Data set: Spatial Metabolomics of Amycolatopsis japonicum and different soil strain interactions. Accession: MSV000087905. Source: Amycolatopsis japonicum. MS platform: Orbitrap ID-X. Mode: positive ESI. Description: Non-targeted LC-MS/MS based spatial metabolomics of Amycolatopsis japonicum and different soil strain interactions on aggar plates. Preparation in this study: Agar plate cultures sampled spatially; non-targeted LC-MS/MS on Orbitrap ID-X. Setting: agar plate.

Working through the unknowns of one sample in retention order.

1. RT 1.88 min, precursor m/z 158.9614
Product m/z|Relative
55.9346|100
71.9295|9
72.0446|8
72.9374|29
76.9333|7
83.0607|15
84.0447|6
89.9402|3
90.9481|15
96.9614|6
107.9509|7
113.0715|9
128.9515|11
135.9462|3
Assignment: Reads as inorganic or metal-containing ion.

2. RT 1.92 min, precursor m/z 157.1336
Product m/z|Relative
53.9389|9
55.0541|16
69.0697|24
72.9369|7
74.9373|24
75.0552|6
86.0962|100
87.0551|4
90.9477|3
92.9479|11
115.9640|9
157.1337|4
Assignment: Likely formula C8H16N2O ([M+H]+, ion C8H17N2O+). This scan alone may not settle the call.
Fragment ions: 157.1337 C8H17N2O+ (precursor); 87.0551 C3H7N2O+; 86.0962 C5H12N+; 75.0552 C2H7N2O+; 69.0697 C5H9+; 55.0541 C4H7+

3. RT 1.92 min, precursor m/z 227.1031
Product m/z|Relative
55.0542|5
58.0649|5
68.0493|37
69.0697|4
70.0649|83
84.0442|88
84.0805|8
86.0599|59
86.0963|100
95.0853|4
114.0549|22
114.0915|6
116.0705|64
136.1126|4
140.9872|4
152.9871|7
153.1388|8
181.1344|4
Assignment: Likely formula C10H14N2O4 ([M+H]+, ion C10H15N2O4+). Likely class: Carboxylic acids and derivatives.
Possible structures for C10H14N2O4 [M+H]+ (probability): PyroGlu-Pro, O=C1CCC(C(=O)N2CCCC2C(=O)O)N1 (8%); O=C(O)C1CCC(=O)N1C(=O)C1CCCN1 (3%); none of these (89%)
Fragment ions: 116.0705 C5H10NO2+; 114.0915 C6H12NO+; 114.0549 C5H8NO2+; 86.0963 C5H12N+; 86.0599 C4H8NO+; 84.0805 C5H10N+; 84.0442 C4H6NO+; 70.0649 C4H8N+; 69.0697 C5H9+; 68.0493 C4H6N+; 58.0649 C3H8N+; 55.0542 C4H7+

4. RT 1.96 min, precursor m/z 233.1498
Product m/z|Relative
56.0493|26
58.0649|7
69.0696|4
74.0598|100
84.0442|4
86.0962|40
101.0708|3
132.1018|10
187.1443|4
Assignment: Likely formula C10H20N2O4 ([M+H]+, ion C10H21N2O4+). Likely class: Carboxylic acids and derivatives.
Possible structures for C10H20N2O4 [M+H]+ (probability): Threonylleucine, CC(C)CC(NC(=O)C(N)C(C)O)C(=O)O (30%); Thr-Ile, CCC(C)C(NC(=O)C(N)C(C)O)C(=O)O (10%); none of these (60%)
Fragment ions: 187.1443 C9H19N2O2+; 132.1018 C6H14NO2+; 86.0962 C5H12N+; 84.0442 C4H6NO+; 74.0598 C3H8NO+; 58.0649 C3H8N+; 56.0493 C3H6N+

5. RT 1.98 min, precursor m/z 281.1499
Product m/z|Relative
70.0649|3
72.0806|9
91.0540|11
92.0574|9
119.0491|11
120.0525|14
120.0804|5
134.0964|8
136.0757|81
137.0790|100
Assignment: Likely Tyrosyl-Valine, CC(C)C(NC(=O)C(N)Cc1ccc(O)cc1)C(=O)O or a close isomer (C14H20N2O4, [M+H]+). Likely class: Carboxylic acids and derivatives.
Possible structures for C14H20N2O4 [M+H]+ (probability): Tyrosyl-Valine, CC(C)C(NC(=O)C(N)Cc1ccc(O)cc1)C(=O)O (74%); none of these (26%)
Fragment ions: 136.0757 C8H10NO+; 134.0964 C9H12N+; 120.0804 C8H10N+; 119.0491 C8H7O+; 91.0540 C7H7+; 72.0806 C4H10N+

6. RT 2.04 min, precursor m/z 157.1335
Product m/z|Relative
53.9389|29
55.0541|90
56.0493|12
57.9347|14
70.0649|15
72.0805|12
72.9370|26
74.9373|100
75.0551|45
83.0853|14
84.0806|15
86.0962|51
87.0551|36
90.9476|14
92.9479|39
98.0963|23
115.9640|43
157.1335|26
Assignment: Likely formula C8H16N2O ([M+H]+, ion C8H17N2O+).
Fragment ions: 157.1335 C8H17N2O+ (precursor); 98.0963 C6H12N+; 87.0551 C3H7N2O+; 86.0962 C5H12N+; 84.0806 C5H10N+; 83.0853 C6H11+; 75.0551 C2H7N2O+; 72.0805 C4H10N+; 70.0649 C4H8N+; 56.0493 C3H6N+; 55.0541 C4H7+

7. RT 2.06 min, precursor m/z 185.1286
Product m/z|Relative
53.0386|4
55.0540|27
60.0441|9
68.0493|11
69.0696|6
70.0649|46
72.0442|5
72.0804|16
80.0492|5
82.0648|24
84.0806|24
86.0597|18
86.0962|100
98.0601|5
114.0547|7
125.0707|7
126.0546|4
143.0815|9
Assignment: Likely formula C9H16N2O2 ([M+H]+, ion C9H17N2O2+).
Fragment ions: 143.0815 C6H11N2O2+; 126.0546 C6H8NO2+; 125.0707 C6H9N2O+; 114.0547 C5H8NO2+; 98.0601 C5H8NO+; 86.0962 C5H12N+; 86.0597 C4H8NO+; 84.0806 C5H10N+; 82.0648 C5H8N+; 80.0492 C5H6N+; 72.0804 C4H10N+; 72.0442 C3H6NO+; 70.0649 C4H8N+; 69.0696 C5H9+; 68.0493 C4H6N+; 60.0441 C2H6NO+; 55.0540 C4H7+

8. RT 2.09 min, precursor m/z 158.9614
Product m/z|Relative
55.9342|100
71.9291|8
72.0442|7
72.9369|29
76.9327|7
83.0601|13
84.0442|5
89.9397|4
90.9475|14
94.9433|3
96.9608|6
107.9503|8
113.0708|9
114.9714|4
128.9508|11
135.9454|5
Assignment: Reads as inorganic or metal-containing ion.

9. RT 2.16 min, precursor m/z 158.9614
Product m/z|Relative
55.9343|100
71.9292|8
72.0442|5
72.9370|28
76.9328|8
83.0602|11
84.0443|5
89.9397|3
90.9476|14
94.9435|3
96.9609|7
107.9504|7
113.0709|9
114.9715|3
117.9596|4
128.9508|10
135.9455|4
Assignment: Reads as inorganic or metal-containing ion.

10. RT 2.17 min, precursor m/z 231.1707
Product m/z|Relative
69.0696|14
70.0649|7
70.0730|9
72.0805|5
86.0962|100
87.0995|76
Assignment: [M+H]+ of C11H22N2O3; a weak lead is H-Ile-Val-OH, CCC(C)C(N)C(=O)NC(C(=O)O)C(C)C or something close to it. Likely class: Carboxylic acids and derivatives.
Possible structures for C11H22N2O3 [M+H]+ (probability): H-Ile-Val-OH, CCC(C)C(N)C(=O)NC(C(=O)O)C(C)C (10%); none of these (90%)
Fragment ions: 86.0962 C5H12N+; 72.0805 C4H10N+; 70.0649 C4H8N+; 69.0696 C5H9+

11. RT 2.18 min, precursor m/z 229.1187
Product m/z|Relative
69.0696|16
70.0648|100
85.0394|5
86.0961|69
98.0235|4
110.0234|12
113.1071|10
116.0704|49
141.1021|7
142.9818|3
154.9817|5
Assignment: Likely formula C10H16N2O4 ([M+H]+, ion C10H17N2O4+). Likely class: Carboxylic acids and derivatives.
Fragment ions: 141.1021 C7H13N2O+; 116.0704 C5H10NO2+; 113.1071 C6H13N2+; 110.0234 C5H4NO2+; 86.0961 C5H12N+; 85.0394 C3H5N2O+; 70.0648 C4H8N+; 69.0696 C5H9+

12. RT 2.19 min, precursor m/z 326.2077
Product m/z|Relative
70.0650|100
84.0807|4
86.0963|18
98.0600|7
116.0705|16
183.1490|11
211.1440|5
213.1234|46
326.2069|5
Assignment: [M+H]+ of C16H27N3O4; a weak lead is Ile-Pro-Pro, CCC(C)C(N)C(=O)N1CCCC1C(=O)N1CCCC1C(=O)O or something close to it. Likely class: Polypeptides.
Possible structures for C16H27N3O4 [M+H]+ (probability): Ile-Pro-Pro, CCC(C)C(N)C(=O)N1CCCC1C(=O)N1CCCC1C(=O)O (57%); Leu-Pro-Pro, CC(C)CC(N)C(=O)N1CCCC1C(=O)N1CCCC1C(=O)O (13%); none of these (30%)
Fragment ions: 326.2069 C16H28N3O4+ (precursor); 213.1234 C10H17N2O3+; 211.1440 C11H19N2O2+; 183.1490 C10H19N2O+; 116.0705 C5H10NO2+; 98.0600 C5H8NO+; 86.0963 C5H12N+; 84.0807 C5H10N+; 70.0650 C4H8N+

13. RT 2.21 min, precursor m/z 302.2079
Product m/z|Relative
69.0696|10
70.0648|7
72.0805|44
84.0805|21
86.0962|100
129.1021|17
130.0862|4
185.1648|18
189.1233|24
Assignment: [M+H]+ of C14H27N3O4; a weak lead is Ile-Val-Ala, CCC(C)C(N)C(=O)NC(C(=O)NC(C)C(=O)O)C(C)C or something close to it.
Possible structures for C14H27N3O4 [M+H]+ (probability): Ile-Val-Ala, CCC(C)C(N)C(=O)NC(C(=O)NC(C)C(=O)O)C(C)C (24%); Val-Ile-Ala, CCC(C)C(NC(=O)C(N)C(C)C)C(=O)NC(C)C(=O)O (4%); Leu-Val-Ala, CC(C)CC(N)C(=O)NC(C(=O)NC(C)C(=O)O)C(C)C (3%); none of these (69%)
Fragment ions: 189.1233 C8H17N2O3+; 185.1648 C10H21N2O+; 130.0862 C6H12NO2+; 129.1021 C6H13N2O+; 86.0962 C5H12N+; 84.0805 C5H10N+; 72.0805 C4H10N+; 70.0648 C4H8N+; 69.0696 C5H9+

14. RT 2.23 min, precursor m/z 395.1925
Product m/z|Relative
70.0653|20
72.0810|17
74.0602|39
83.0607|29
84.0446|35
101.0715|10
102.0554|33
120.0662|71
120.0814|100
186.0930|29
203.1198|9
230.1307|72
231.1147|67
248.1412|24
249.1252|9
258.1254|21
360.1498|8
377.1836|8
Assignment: Tentative composition C18H27N4O6+.
Fragment ions: 258.1254 C16H18O3+•; 248.1412 C15H20O3+•; 230.1307 C15H18O2+•; 120.0814 C8H10N+; 120.0662 C4H10NO3+; 102.0554 C4H8NO2+; 101.0715 C4H9N2O+; 84.0446 C4H6NO+; 83.0607 C4H7N2+; 74.0602 C3H8NO+; 72.0810 C4H10N+; 70.0653 C4H8N+

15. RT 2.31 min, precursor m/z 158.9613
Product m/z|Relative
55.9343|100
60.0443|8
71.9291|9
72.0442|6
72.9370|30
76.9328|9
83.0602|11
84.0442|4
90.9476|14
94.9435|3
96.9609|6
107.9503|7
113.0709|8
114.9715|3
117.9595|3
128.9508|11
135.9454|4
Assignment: Reads as inorganic or metal-containing ion.

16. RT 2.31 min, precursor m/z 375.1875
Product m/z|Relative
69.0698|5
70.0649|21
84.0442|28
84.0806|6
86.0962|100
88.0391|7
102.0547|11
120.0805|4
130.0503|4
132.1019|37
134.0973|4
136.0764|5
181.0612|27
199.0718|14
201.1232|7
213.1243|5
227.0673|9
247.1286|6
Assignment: [M+H]+ of C15H26N4O7; a weak lead is Gln-Asp-Ile, CCC(C)C(NC(=O)C(CC(=O)O)NC(=O)C(N)CCC(N)=O)C(=O)O or something close to it.
Fragment ions: 247.1286 C10H19N2O5+; 201.1232 C9H17N2O3+; 199.0718 C8H11N2O4+; 181.0612 C8H9N2O3+; 136.0764 C8H10NO+; 132.1019 C6H14NO2+; 120.0805 C8H10N+; 102.0547 C4H8NO2+; 88.0391 C3H6NO2+; 86.0962 C5H12N+; 84.0806 C5H10N+; 84.0442 C4H6NO+; 70.0649 C4H8N+; 69.0698 C5H9+

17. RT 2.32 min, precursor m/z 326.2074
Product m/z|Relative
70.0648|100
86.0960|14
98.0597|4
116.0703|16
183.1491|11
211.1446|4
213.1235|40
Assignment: [M+H]+ of C16H27N3O4; a weak lead is Ile-Pro-Pro, CCC(C)C(N)C(=O)N1CCCC1C(=O)N1CCCC1C(=O)O or something close to it. Likely class: Polypeptides.
Possible structures for C16H27N3O4 [M+H]+ (probability): Ile-Pro-Pro, CCC(C)C(N)C(=O)N1CCCC1C(=O)N1CCCC1C(=O)O (57%); Leu-Pro-Pro, CC(C)CC(N)C(=O)N1CCCC1C(=O)N1CCCC1C(=O)O (13%); none of these (30%)
Fragment ions: 213.1235 C10H17N2O3+; 183.1491 C10H19N2O+; 116.0703 C5H10NO2+; 98.0597 C5H8NO+; 86.0960 C5H12N+; 70.0648 C4H8N+

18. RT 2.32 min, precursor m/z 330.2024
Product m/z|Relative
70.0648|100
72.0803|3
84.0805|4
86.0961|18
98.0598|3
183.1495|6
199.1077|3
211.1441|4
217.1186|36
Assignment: [M+H]+ of C15H27N3O5; a weak lead is Ile-Pro-Thr, CCC(C)C(N)C(=O)N1CCCC1C(=O)NC(C(=O)O)C(C)O or something close to it. Likely class: Carboxylic acids and derivatives.
Possible structures for C15H27N3O5 [M+H]+ (probability): Ile-Pro-Thr, CCC(C)C(N)C(=O)N1CCCC1C(=O)NC(C(=O)O)C(C)O (62%); Leu-Pro-Thr, CC(C)CC(N)C(=O)N1CCCC1C(=O)NC(C(=O)O)C(C)O (12%); none of these (26%)
Fragment ions: 217.1186 C9H17N2O4+; 183.1495 C10H19N2O+; 86.0961 C5H12N+; 84.0805 C5H10N+; 70.0648 C4H8N+

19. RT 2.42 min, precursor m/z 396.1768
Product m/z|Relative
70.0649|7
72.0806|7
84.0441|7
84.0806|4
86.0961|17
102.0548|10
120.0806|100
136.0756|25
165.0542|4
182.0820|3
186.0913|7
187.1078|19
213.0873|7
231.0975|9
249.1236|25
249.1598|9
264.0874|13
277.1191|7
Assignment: [M+H]+ of C18H25N3O7; a weak lead is Phe-Glu-Thr, CC(O)C(NC(=O)C(CCC(=O)O)NC(=O)C(N)Cc1ccccc1)C(=O)O or something close to it.
Possible structures for C18H25N3O7 [M+H]+ (probability): Phe-Glu-Thr, CC(O)C(NC(=O)C(CCC(=O)O)NC(=O)C(N)Cc1ccccc1)C(=O)O (40%); Glu-Phe-Thr, CC(O)C(NC(=O)C(Cc1ccccc1)NC(=O)C(N)CCC(=O)O)C(=O)O (20%); none of these (40%)
Fragment ions: 264.0874 C13H14NO5+; 249.1598 C14H21N2O2+; 249.1236 C13H17N2O3+; 231.0975 C9H15N2O5+; 213.0873 C9H13N2O4+; 187.1078 C8H15N2O3+; 186.0913 C12H12NO+; 136.0756 C8H10NO+; 120.0806 C8H10N+; 102.0548 C4H8NO2+; 86.0961 C5H12N+; 84.0441 C4H6NO+; 72.0806 C4H10N+; 70.0649 C4H8N+

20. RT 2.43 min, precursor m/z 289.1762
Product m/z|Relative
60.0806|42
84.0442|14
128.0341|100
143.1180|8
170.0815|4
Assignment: Tentative composition C13H25N2O5+.
Fragment ions: 170.0815 C8H12NO3+; 143.1180 C7H15N2O+; 128.0341 C5H6NO3+; 84.0442 C4H6NO+; 60.0806 C3H10N+

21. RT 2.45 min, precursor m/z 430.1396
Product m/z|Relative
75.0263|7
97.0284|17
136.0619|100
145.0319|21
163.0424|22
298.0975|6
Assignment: Likely formula C16H23N5O7S ([M+H]+, ion C16H24N5O7S+). Likely class: 5'-deoxyribonucleosides.
Possible structures for C16H23N5O7S [M+H]+ (probability): CSCC1OC(n2cnc3c(NC4OC(CO)C(O)C4O)ncnc32)C(O)C1O (in silico) (20%); none of these (80%)
Fragment ions: 298.0975 C11H16N5O3S+; 163.0424 C6H11O3S+; 145.0319 C6H9O2S+; 136.0619 C5H6N5+; 97.0284 C5H5O2+; 75.0263 C3H7S+

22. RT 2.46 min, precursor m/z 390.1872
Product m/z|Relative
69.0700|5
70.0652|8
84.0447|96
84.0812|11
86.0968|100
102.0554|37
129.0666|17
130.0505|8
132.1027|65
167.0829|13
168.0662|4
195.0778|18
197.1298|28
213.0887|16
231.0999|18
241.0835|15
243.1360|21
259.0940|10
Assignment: [M+H]+ of C16H27N3O8; a weak lead is Glu-Glu-Leu, CC(C)CC(NC(=O)C(CCC(=O)O)NC(=O)C(N)CCC(=O)O)C(=O)O or something close to it. Likely class: Polypeptides.
Possible structures for C16H27N3O8 [M+H]+ (probability): Glu-Glu-Leu, CC(C)CC(NC(=O)C(CCC(=O)O)NC(=O)C(N)CCC(=O)O)C(=O)O (34%); Glu-Glu-Ile, CCC(C)C(NC(=O)C(CCC(=O)O)NC(=O)C(N)CCC(=O)O)C(=O)O (10%); none of these (56%)
Fragment ions: 243.1360 C14H17N3O+•; 241.0835 C13H11N3O2+•; 213.0887 C12H11N3O+•; 168.0662 C8H10NO3+; 132.1027 C6H14NO2+; 130.0505 C5H8NO3+; 129.0666 C5H9N2O2+; 102.0554 C4H8NO2+; 86.0968 C5H12N+; 84.0812 C5H10N+; 84.0447 C4H6NO+; 70.0652 C4H8N+; 69.0700 C5H9+

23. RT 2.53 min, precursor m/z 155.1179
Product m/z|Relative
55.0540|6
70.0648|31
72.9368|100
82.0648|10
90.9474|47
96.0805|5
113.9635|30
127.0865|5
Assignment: Tentative composition C8H15N2O+. Much of the strong signal is not assigned to this ion.

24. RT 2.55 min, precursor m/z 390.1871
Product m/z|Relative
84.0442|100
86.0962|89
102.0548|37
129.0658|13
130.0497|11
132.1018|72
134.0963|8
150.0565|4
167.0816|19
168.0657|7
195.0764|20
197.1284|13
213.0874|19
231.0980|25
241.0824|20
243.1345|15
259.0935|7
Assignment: [M+H]+ of C16H27N3O8; a weak lead is Glu-Glu-Leu, CC(C)CC(NC(=O)C(CCC(=O)O)NC(=O)C(N)CCC(=O)O)C(=O)O or something close to it. Likely class: Polypeptides.
Possible structures for C16H27N3O8 [M+H]+ (probability): Glu-Glu-Leu, CC(C)CC(NC(=O)C(CCC(=O)O)NC(=O)C(N)CCC(=O)O)C(=O)O (34%); Glu-Glu-Ile, CCC(C)C(NC(=O)C(CCC(=O)O)NC(=O)C(N)CCC(=O)O)C(=O)O (10%); none of these (56%)
Fragment ions: 243.1345 C11H19N2O4+; 241.0824 C10H13N2O5+; 231.0980 C9H15N2O5+; 213.0874 C9H13N2O4+; 197.1284 C10H17N2O2+; 195.0764 C9H11N2O3+; 168.0657 C8H10NO3+; 167.0816 C8H11N2O2+; 134.0963 C9H12N+; 132.1018 C6H14NO2+; 130.0497 C5H8NO3+; 129.0658 C5H9N2O2+; 102.0548 C4H8NO2+; 86.0962 C5H12N+; 84.0442 C4H6NO+

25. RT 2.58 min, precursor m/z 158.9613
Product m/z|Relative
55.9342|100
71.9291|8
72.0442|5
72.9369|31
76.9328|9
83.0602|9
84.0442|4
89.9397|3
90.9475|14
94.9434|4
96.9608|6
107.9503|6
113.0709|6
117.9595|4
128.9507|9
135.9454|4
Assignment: Reads as inorganic or metal-containing ion.
